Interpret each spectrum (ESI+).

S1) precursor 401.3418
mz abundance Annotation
137.060 999 C8H9O2+
138.063 53
151.075 48 C9H11O2+
163.075 76 C10H11O2+
177.091 260 C11H13O2+
191.106 109 C12H15O2+
401.341 49 C27H45O2+ precursor
Call: Ion formula probably C27H45O2+. A better scan would help confirm this. (p = 0.88). It comes off at 370 s.
Ranked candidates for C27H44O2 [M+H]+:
- 2,8-dimethyl-2-(4,8,12-trimethyltridecyl)chromen-6-ol, Cc1cc(O)cc2c1OC(C)(CCCC(C)CCCC(C)CCCC(C)C)C=C2 16%
- CC(=CCCC1(C)CCc2cc(O)cc(C)c2O1)CCCC(C)CCCC(C)C 7%
- CC(=CCCC(C)CCCC1(C)CCc2cc(O)cc(C)c2O1)CCCC(C)C 7%
- CC(C)=CCCC(C)CCCC(C)CCCC1(C)CCc2cc(O)cc(C)c2O1 4%
- none of these 66%

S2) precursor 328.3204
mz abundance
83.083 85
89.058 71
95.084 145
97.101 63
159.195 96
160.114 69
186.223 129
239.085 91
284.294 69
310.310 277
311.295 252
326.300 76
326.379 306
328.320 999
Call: Ion formula C20H42NO2+; adduct and structure open. It comes off at 359 s.

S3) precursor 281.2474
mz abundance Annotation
81.070 491 C6H9+
83.085 999 C6H11+ (loss of C12H22O2)
97.101 797 C7H13+ (loss of C11H20O2)
111.117 451 C8H15+ (loss of C10H18O2)
119.086 221
123.118 240
125.131 230
135.116 264 C10H15+ (loss of C8H18O2)
137.097 254
149.135 209
161.131 219
179.143 213 C12H19O+ (loss of C6H14O)
245.226 671 C18H29+ (loss of 2 H2O)
263.236 495 C18H31O+ (loss of H2O)
Call: Likely formula C18H32O2 ([M+H]+, ion C18H33O2+). Likely class: Fatty Acyls. (p = 0.81). It comes off at 359 s.

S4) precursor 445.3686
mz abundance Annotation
95.088 84
109.098 73
119.085 73 C9H11+
149.090 75
161.058 90
165.091 999 C10H13O2+
167.074 88
177.094 130
191.106 90 C12H15O2+
205.121 89 C13H17O2+
275.199 72 C18H27O2+ (loss of C11H22O)
427.359 686
428.355 165
429.335 156 C28H45O3+ (loss of CH4)
Call: Ion formula probably C29H49O3+. A better scan would help confirm this. (p = 0.84). It comes off at 351 s.

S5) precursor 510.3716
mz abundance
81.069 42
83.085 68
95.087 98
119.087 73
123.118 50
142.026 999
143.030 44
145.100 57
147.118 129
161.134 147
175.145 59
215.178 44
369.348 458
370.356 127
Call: Fragments with one fitting formula: 145.100 C11H13+, 83.085 C6H11+. No confident formula. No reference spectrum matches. It comes off at 354 s.

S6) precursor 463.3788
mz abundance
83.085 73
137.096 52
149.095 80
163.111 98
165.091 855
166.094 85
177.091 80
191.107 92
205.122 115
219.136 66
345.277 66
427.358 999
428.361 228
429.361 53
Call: Ion formula C29H51O4+; adduct and structure open. It comes off at 351 s.

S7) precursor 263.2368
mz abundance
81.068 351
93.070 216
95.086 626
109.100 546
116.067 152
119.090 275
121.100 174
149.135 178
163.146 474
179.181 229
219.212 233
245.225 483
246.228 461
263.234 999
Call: Ion formula C18H31O+; adduct and structure open. Possibly formed in the source. It comes off at 362 s.

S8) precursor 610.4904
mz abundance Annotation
133.087 44
311.294 999 C20H39O2+
312.298 213
593.464 60
610.487 48 C32H68NO9+ precursor
Call: [M+NH4]+ of C32H64O9; a weak lead is CCCCCCCCCCCCCCCCCC(=O)OCCOCCOCCOCCOCCOCCOCCO or something close to it. Likely class: Fatty Acyls. (p = 0.58). It comes off at 377 s.
Ranked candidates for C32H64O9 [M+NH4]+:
- CCCCCCCCCCCCCCCCCC(=O)OCCOCCOCCOCCOCCOCCOCCO 58%
- none of these 42%

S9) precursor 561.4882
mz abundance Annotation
81.070 787 C6H9+
83.084 600 C6H11+
95.085 526 C7H11+
97.101 794 C7H13+
109.100 646 C8H13+
111.117 386 C8H15+
121.101 371 C9H13+
123.116 347 C9H15+
125.134 378
149.131 310 C11H17+
245.225 795 C18H29+
263.240 999
543.477 310 C36H63O3+ (loss of H2O)
561.487 828 C36H65O4+ precursor
Call: Ion formula C36H65O4+; adduct and structure open. Likely class: Fatty Acyls. (p = 1.00). It comes off at 360 s.

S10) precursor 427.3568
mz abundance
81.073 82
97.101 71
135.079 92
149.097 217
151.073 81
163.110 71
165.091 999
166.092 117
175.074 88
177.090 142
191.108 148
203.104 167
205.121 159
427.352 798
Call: Fragments with one fitting formula: 165.091 C10H13O2+, 97.101 C7H13+. No confident formula. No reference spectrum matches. It comes off at 351 s.

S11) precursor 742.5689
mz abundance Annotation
89.060 58 C4H9O2+
133.086 49 C6H13O3+
311.294 999 C20H39O2+
312.297 260
725.537 86 C38H77O12+ (loss of NH3)
742.569 217 C38H80NO12+ precursor
Call: [M+NH4]+ of C38H76O12; a weak lead is CCCCCCCCCCCCCCCCCC(=O)OCCOCCOCCOCCOCCOCCOCCOCCOCCOCCO or something close to it. Likely class: Fatty Acyls. (p = 0.69). It comes off at 365 s.
Ranked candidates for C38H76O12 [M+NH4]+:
- CCCCCCCCCCCCCCCCCC(=O)OCCOCCOCCOCCOCCOCCOCCOCCOCCOCCO 69%
- none of these 31%

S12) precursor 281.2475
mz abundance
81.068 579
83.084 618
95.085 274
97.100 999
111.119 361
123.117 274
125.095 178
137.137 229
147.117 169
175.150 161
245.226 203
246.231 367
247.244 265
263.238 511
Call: Ion formula C18H33O2+; adduct and structure open. It comes off at 358 s.

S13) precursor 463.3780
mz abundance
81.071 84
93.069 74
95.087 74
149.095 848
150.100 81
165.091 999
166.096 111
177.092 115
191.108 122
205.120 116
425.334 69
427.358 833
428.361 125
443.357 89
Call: Fragments with one fitting formula: 165.091 C10H13O2+, 93.069 C7H9+. No confident formula. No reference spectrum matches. It comes off at 352 s.

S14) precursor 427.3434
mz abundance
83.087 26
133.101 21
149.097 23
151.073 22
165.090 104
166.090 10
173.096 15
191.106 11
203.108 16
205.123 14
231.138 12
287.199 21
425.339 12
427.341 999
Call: Fragments with one fitting formula: 133.101 C10H13+. No confident formula. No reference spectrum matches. It comes off at 355 s.

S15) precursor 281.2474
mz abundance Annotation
81.070 530 C6H9+
83.085 980 C6H11+ (loss of C12H22O2)
93.069 305 C7H9+ (loss of C11H24O2)
95.085 441 C7H11+ (loss of C11H22O2)
97.101 977 C7H13+ (loss of C11H20O2)
109.102 370
111.116 735 C8H15+ (loss of C10H18O2)
119.085 334 C9H11+ (loss of C9H22O2)
133.101 307 C10H13+ (loss of C8H20O2)
149.131 272
163.148 350 C12H19+ (loss of C6H14O2)
175.147 272
245.226 750 C18H29+ (loss of 2 H2O)
263.237 999 C18H31O+ (loss of H2O)
Call: Likely formula C18H32O2 ([M+H]+, ion C18H33O2+). Likely class: Fatty Acyls. (p = 0.83). It comes off at 360 s.

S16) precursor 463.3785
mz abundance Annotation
81.070 50 C6H9+
83.086 71 C6H11+
137.097 56
149.096 84 C10H13O+
163.113 72
165.091 840 C10H13O2+
166.093 69
177.090 57 C11H13O2+
191.106 98 C12H15O2+
203.108 51
205.121 137 C13H17O2+
427.357 999 C29H47O2+ (loss of 2 H2O)
428.360 245
429.366 50
Call: [M+H]+ of C29H50O4; a weak lead is Cc1c(C)c2c(c(C)c1O)CCC(C)(CCCC(C)CCCC(C)(O)CCCC(C)(C)O)O2 or something close to it. Likely class: Prenol lipids. (p = 0.51). It comes off at 350 s.
Ranked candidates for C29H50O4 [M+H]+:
- Cc1c(C)c2c(c(C)c1O)CCC(C)(CCCC(C)CCCC(C)(O)CCCC(C)(C)O)O2 37%
- CC1=C(C)C(=O)C(CCC(C)(O)CCCC(C)CCCC(C)CCCC(C)(C)O)=C(C)C1=O 10%
- Cc1c(C)c2c(c(C)c1O)CCC(C)(CCCC(C)CC(O)CC(C)CCCC(C)(C)O)O2 9%
- Cc1c(C)c2c(c(C)c1O)CC(O)C(C)(CCCC(C)CCCC(C)CCCC(C)CO)O2 (in silico) 4%
- none of these 40%

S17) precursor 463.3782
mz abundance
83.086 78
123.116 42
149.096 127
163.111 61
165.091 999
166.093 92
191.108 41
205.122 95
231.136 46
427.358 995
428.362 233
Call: [M+H]+ of C29H50O4; a weak lead is Cc1c(C)c2c(c(C)c1O)CCC(C)(CCCC(C)CCCC(C)(O)CCCC(C)(C)O)O2 or something close to it. It comes off at 351 s.

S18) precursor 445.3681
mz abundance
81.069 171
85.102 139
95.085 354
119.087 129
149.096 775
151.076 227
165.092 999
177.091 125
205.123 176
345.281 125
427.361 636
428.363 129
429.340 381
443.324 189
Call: Ion formula probably C29H49O3+. It comes off at 352 s.

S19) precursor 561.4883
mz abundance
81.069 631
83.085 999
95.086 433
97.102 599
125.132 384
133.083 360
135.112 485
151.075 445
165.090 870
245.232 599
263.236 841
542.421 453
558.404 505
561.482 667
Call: Candidate ion formulas, none certain: C36H65O4+, score 0.64. Top candidate: [M+H]+ of C36H64O4. Assuming C36H65O4+: fragments: 263.236 C18H31O+, 165.090 C10H13O2+, 151.075 C9H11O2+, 125.132 C9H17+, 95.086 C7H11+, 83.085 C6H11+, 81.069 C6H9+. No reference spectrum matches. It comes off at 363 s.

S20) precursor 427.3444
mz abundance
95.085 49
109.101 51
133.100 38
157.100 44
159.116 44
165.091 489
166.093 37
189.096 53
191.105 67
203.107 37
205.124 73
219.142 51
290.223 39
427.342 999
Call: Fragments with one fitting formula: 159.116 C12H15+, 157.100 C12H13+, 133.100 C10H13+, 109.101 C8H13+, 95.085 C7H11+. No confident formula. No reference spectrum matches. It comes off at 358 s.

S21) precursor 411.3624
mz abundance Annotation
81.069 64
95.085 112 C7H11+
109.099 104
119.085 45 C9H11+
137.131 44 C10H17+
149.096 999 C10H13O+
150.100 77
191.105 42
409.303 58
409.344 68
411.359 91 C29H47O+ precursor
Call: Ion formula probably C29H47O+. (p = 0.61). It comes off at 367 s.

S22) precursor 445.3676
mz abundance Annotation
81.069 51 C6H9+
121.102 59
137.094 76
137.131 49
149.096 999 C10H13O+
165.091 602 C10H13O2+
166.095 98
177.092 64
203.103 51
205.124 88
331.258 47
411.360 107
427.360 235
428.358 66
Call: Likely formula C29H48O3 ([M+H]+, ion C29H49O3+). Likely class: Prenol lipids. (p = 0.78). It comes off at 370 s.

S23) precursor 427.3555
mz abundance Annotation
83.085 166 C6H11+
107.087 99
123.122 85
137.094 115
149.095 912 C10H13O+
151.075 91 C9H11O2+
163.114 84
165.091 999 C10H13O2+
166.091 92
177.090 147 C11H13O2+
177.127 91 C12H17O+
205.121 105 C13H17O2+
287.202 178
427.354 370 C29H47O2+ precursor
Call: Likely formula C29H46O2 ([M+H]+, ion C29H47O2+). Likely class: Prenol lipids. (p = 0.84). It comes off at 368 s.
Ranked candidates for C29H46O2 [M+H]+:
- CC(C)=CCCC(C)=CCCC(C)CCCC1(C)CCc2c(C)c(O)c(C)c(C)c2O1 21%
- none of these 79%

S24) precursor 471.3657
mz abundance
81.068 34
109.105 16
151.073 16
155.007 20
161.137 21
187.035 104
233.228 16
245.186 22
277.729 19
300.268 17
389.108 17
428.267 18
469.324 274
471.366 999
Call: Ion formula C25H52NaO6+; adduct and structure open. This ion alone may not settle the call. It comes off at 351 s.

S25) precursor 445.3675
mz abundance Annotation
149.096 214 C10H13O+
151.074 544 C9H11O2+
152.077 127
165.091 999 C10H13O2+
166.097 118
177.091 195 C11H13O2+
189.126 108 C13H17O+
191.103 172
203.108 107
231.138 119 C15H19O2+
427.320 125
427.358 204
443.352 231
445.366 109 C29H49O3+ precursor
Call: Likely formula C29H48O3 ([M+H]+, ion C29H49O3+). A better scan would help confirm this. (p = 0.72). It comes off at 376 s.

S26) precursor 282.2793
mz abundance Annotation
83.085 68 C6H11+ (loss of C12H25NO)
97.101 141 C7H13+ (loss of C11H23NO)
109.100 82 C8H13+ (loss of C10H23NO)
114.090 99 C6H12NO+ (loss of C12H24)
121.101 64 C9H13+ (loss of C9H23NO)
135.117 60
139.113 53
142.122 65 C8H16NO+ (loss of C10H20)
149.132 51 C11H17+ (loss of C7H19NO)
156.139 61
170.153 63 C10H20NO+ (loss of C8H16)
247.241 194 C18H31+ (loss of H2O + NH3)
265.251 232 C18H33O+ (loss of NH3)
282.279 999 C18H36NO+ precursor
Call: A weak lead: FA 18:1 amide, C18H35NO, [M+H]+. (p = 0.52). It comes off at 350 s.

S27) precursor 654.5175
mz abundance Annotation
89.059 84
311.294 999 C20H39O2+
312.299 230
637.485 99 C34H69O10+ (loss of NH3)
654.511 65 C34H72NO10+ precursor
Call: [M+NH4]+ of C34H68O10; probably CCCCCCCCCCCCCCCCCC(=O)OCCOCCOCCOCCOCCOCCOCCOCCO or a near isomer. Likely class: Fatty Acyls. (p = 0.72). It comes off at 375 s.
Ranked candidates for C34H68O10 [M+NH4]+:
- CCCCCCCCCCCCCCCCCC(=O)OCCOCCOCCOCCOCCOCCOCCOCCO 72%
- none of these 28%

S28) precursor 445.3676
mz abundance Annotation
137.096 109 C9H13O+
149.096 420 C10H13O+
159.091 129
159.116 84 C12H15+
165.091 999 C10H13O2+
188.070 255
191.108 145
203.107 174 C13H15O2+
205.095 252
205.118 119
231.134 90
427.356 288 C29H47O2+ (loss of H2O)
443.383 83
445.368 311 C29H49O3+ precursor
Call: Ion formula probably C29H49O3+. Likely class: Prenol lipids. (p = 0.87). It comes off at 358 s.

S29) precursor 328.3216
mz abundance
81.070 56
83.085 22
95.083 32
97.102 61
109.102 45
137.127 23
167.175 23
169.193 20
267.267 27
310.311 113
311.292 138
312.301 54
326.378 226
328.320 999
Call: Ion formula C20H42NO2+; adduct and structure open. It comes off at 358 s.

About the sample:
Species: Homo sapiens
Mass spectrometer: maXis
Study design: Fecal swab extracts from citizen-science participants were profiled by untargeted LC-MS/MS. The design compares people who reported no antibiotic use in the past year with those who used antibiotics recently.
Material: feces (swab extract)
Extract: 90% ethanol
Method: RP C18 LC-MS/MS positive, maXis qTOF
Project: AMG 500 antibiotics 09222016
Repository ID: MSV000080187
